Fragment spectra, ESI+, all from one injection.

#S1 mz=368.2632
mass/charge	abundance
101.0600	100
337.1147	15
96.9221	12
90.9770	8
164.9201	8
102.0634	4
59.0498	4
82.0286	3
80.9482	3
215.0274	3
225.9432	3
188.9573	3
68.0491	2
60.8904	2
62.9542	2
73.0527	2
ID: By mass alone: 101.0600 C5H9O2+. Formula candidates: C17H38NO7+ 0.20. tR 3.7 min.

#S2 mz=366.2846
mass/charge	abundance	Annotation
57.0342	100	C3H5O+
157.1222	38	C9H17O2+
140.0681	38
327.1924	26
59.0498	25	C3H7O+
90.9770	19
115.0757	16	C6H11O2+
99.0809	12	C6H11O+
81.0705	9	C6H9+
349.2570	9
117.0912	6	C6H13O2+
158.1258	5
220.9345	5
215.1651	5
351.2641	4
333.9090	4
196.8837	4
264.2860	4
273.9840	3
139.0308	3
82.9455	3
232.9373	3
ID: Ion C18H40NO6+, likely [M+NH4]+ of C18H36O6; structure open. This scan alone may not settle the call. (p = 0.91). tR 4.2 min.
Possible structures for C18H36O6 [M+NH4]+ (probability): 21% C=CCOCC(C)OCC(C)OCC(C)OCC(C)OCC(C)O | 18% C=CCOC(C)COC(C)COC(C)COC(C)COC(C)CO | 6% CC1COC(C)COC(C)COC(C)COC(C)COC(C)CO1 | 3% C=CCOCCCOCCCOCCCOCCCOCC(C)O | 52% other

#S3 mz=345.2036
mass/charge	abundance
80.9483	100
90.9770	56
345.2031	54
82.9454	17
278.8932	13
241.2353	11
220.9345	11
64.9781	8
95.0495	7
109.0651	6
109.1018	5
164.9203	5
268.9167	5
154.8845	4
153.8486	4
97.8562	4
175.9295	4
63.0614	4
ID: By mass alone: 109.0651 C7H9O+, 95.0495 C6H7O+. tR 4.2 min.

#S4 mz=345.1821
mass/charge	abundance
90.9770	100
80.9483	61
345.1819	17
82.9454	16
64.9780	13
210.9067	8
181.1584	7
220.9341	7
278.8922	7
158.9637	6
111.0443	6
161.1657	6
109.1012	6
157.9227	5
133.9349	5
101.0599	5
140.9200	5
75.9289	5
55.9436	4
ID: By mass alone: 111.0443 C6H7O2+, 109.1012 C8H13+. tR 4.7 min.

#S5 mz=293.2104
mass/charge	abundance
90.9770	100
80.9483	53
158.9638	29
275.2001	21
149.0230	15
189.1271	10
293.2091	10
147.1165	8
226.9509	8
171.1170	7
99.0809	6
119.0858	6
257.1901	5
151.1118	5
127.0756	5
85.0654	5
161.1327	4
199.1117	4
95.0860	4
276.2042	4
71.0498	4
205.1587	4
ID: Best ion formula, uncertain: C18H29O3+. May be an in-source fragment. Some main peaks are unassigned, so the spectrum may be mixed. tR 4.7 min.

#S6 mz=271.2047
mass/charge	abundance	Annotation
90.9771	100
253.1943	59
159.1167	56	C12H15+
171.1168	48	C13H15+
135.0026	46
155.0851	46	C12H11+
197.1320	45	C15H17+ (C4H10O lost)
211.1479	45	C16H19+ (C3H8O lost)
271.2057	33	C19H27O+ precursor
173.1326	29	C13H17+ (C6H10O lost)
85.0654	27	C5H9O+
189.1276	25	C13H17O+ (C6H10 lost)
248.9004	21
84.9602	20
204.9565	17
201.1639	17	C15H21+ (C4H6O lost)
109.1013	14	C8H13+
80.9484	14
192.9108	13
212.1519	13
160.1203	12
71.0499	11	C4H7O+
ID: Best ion formula, uncertain: C19H27O+. This spectrum alone may not be enough to confirm it. (p = 0.57). tR 4.8 min.

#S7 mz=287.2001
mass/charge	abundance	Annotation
269.1895	100	C19H25O+ (H2O lost)
90.9770	98
213.1270	48	C15H17O+ (C4H10O lost)
287.1997	45	C19H27O2+ precursor
217.1584	40	C15H21O+ (C4H6O lost)
220.9342	36
185.0959	22	C13H13O+
227.1428	21	C16H19O+ (C3H8O lost)
270.1929	18
82.9454	15
203.1062	15	C13H15O2+ (C6H12 lost)
171.0804	12	C12H11O+
161.0961	11	C11H13O+
80.9483	8
191.1426	7	C13H19O+ (C6H8O lost)
85.0652	6	C5H9O+
214.1304	6
107.0858	6	C8H11+
241.1947	6	C18H25+ (CH2O2 lost)
218.1622	5
109.1013	5	C8H13+
271.2056	5
ID: Ion C19H27O2+, likely [M+H]+ of C19H26O2; structure open. (p = 0.80). tR 5.2 min.

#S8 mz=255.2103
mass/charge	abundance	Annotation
255.2101	100	C19H27+ precursor
131.0856	82	C10H11+
157.1009	81	C12H13+ (C7H14 lost)
145.1009	74	C11H13+
199.1479	57	C15H19+ (C4H8 lost)
105.0701	51	C8H9+
171.1168	50	C13H15+ (C6H12 lost)
69.0705	49	C5H9+
109.1013	44	C8H13+
128.9534	40
97.1015	31	C7H13+
81.0704	30	C6H9+
95.0858	29	C7H11+
185.1322	26	C14H17+ (C5H10 lost)
119.0857	26	C9H11+
195.1165	25
57.0706	23	C4H9+
80.9484	21
123.1169	21	C9H15+
212.2371	20
60.0451	20
120.9872	20
ID: Best ion formula, uncertain: C19H27+. (p = 0.86). tR 5.5 min.

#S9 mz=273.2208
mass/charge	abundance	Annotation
167.1429	100	C11H19O+
273.2209	37	C19H29O+ precursor
90.9771	32
217.1583	20	C15H21O+ (C4H8 lost)
163.1114	16	C11H15O+
80.9483	13
109.0650	13	C7H9O+
168.1460	13
109.1013	11	C8H13+
255.2101	9	C19H27+ (H2O lost)
119.0856	9	C9H11+
123.1167	8	C9H15+
107.0857	8	C8H11+
93.0702	8	C7H9+
149.1324	7	C11H17+
81.0704	7	C6H9+
111.0805	7	C7H11O+
147.1167	7	C11H15+
218.1617	6
95.0857	6	C7H11+
199.1476	6	C15H19+ (C4H10O lost)
121.0650	6	C8H9O+
ID: Ion C19H29O+, likely [M+H]+ of C19H28O; structure open. (p = 0.84). tR 5.5 min.

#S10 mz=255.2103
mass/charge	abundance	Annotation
255.2101	100	C19H27+ precursor
199.1478	54	C15H19+ (C4H8 lost)
171.1163	23	C13H15+ (C6H12 lost)
83.0860	15	C6H11+
69.0704	14	C5H9+
60.0451	13
212.2372	12
128.9535	12
185.1323	11	C14H17+ (C5H10 lost)
97.1016	11	C7H13+
143.0858	9	C11H11+
57.0706	9	C4H9+
118.9715	9
111.1171	8	C8H15+
157.1009	7	C12H13+ (C7H14 lost)
200.1512	7
213.2404	7
172.1199	6
91.8887	6
55.0550	6	C4H7+
95.0860	6	C7H11+
201.1272	6
ID: Best ion formula, uncertain: C19H27+. May be an in-source fragment. (p = 0.78). tR 6.1 min.

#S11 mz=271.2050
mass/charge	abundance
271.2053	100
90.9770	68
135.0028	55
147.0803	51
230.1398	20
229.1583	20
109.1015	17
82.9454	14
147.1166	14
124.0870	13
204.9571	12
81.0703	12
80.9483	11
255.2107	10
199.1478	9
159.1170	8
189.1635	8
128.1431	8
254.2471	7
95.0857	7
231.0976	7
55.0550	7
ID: Best ion formula, uncertain: C19H27O+. This spectrum alone may not be enough to confirm it. tR 6.4 min.

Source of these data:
Species: Homo sapiens
Acquired on: Q Exactive
Material: blood plasma
Data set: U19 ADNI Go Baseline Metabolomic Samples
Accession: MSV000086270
